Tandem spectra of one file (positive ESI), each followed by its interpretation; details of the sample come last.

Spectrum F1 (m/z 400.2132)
69.070 301 <C5H9+>
95.083 76
139.044 79
147.077 77
153.055 160 <C8H9O3+>
161.062 72
173.058 98 <C11H9O2+>
175.081 78
179.069 142 <C10H11O3+>
191.086 71 <C15H11+>
193.086 1000 <C11H13O3+>
194.089 178
207.098 138
215.109 96 <C14H15O2+>
219.065 173 <C12H11O4+>
219.139 84 <C14H19O2+>
233.118 97 <C14H17O3+>
247.134 178 <C15H19O3+>
255.178 117
273.183 76 <C18H25O2+>
275.204 73
283.164 100
285.188 167 <C19H25O2+>
301.182 127 <C19H25O3+ (C4H5NO2 lost)>
319.189 79 <C19H27O4+ (C4H3NO lost)>
321.203 125
347.185 76 <C20H27O5+ (C3H3N lost)>
365.204 102
Tentative composition C23H30NO5+. This spectrum alone may not be enough to confirm it. RT 11.7 min.

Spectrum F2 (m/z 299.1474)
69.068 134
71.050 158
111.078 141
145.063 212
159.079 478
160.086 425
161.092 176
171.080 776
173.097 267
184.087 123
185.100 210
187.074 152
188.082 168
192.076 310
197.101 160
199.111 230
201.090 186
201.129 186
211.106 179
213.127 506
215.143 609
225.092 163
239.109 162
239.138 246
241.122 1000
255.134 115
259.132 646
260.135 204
Reads as calcium adduct ion (CaC12H28O4Na+). RT 12.2 min.

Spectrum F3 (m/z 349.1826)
69.070 164 <C5H9+>
109.099 41 <C8H13+>
163.041 35
181.049 32
189.055 289
190.059 37
201.055 209
202.059 39
203.071 1000
204.073 135
205.081 85 <C7H13N2O5+>
207.065 163
215.073 75
217.086 145
219.064 71
221.080 430
222.084 102
229.089 134
231.101 66 <C10H11N6O+>
231.136 60
233.078 40
235.097 78
243.100 101 <C10H15N2O5+>
247.098 55
257.118 137
313.176 125
314.181 44
331.190 89
Tentative composition C12H25N6O6+. This spectrum alone may not be enough to confirm it. RT 14.0 min.
Ranked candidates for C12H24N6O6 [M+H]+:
COCN(CO)c1nc(N(CO)COC)nc(N(CO)COC)n1 21%
COCN(CO)c1nc(N(CO)CO)nc(N(COC)COC)n1 16%
something else 63%

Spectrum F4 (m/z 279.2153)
67.054 730 <C5H7+>
69.070 92 <C5H9+>
79.053 158 <C6H7+>
81.070 1000 <C6H9+>
82.075 39
83.085 49 <C6H11+>
93.070 66 <C7H9+>
95.086 817 <C7H11+>
96.090 92
105.068 32
107.084 89 <C8H11+>
109.101 548 <C8H13+>
110.103 62
121.101 83 <C9H13+>
123.117 310 <C9H15+>
124.118 34
133.101 31
135.118 35
137.136 47
145.104 31
147.113 36
151.146 31
161.129 33
Tentative composition C14H31O5+. This spectrum alone may not be enough to confirm it. RT 19.1 min.

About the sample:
Organism or sample type: Eremophila undulata
Instrument: micrOTOF-Q II
Phylogenetic clade: h14
Setting: eremean
Material: leaf extract
Project: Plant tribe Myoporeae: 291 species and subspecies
Tags: Eremophila, Scrophulariaceae, Myoporeae, diterpenoid, serrulatane, viscidane
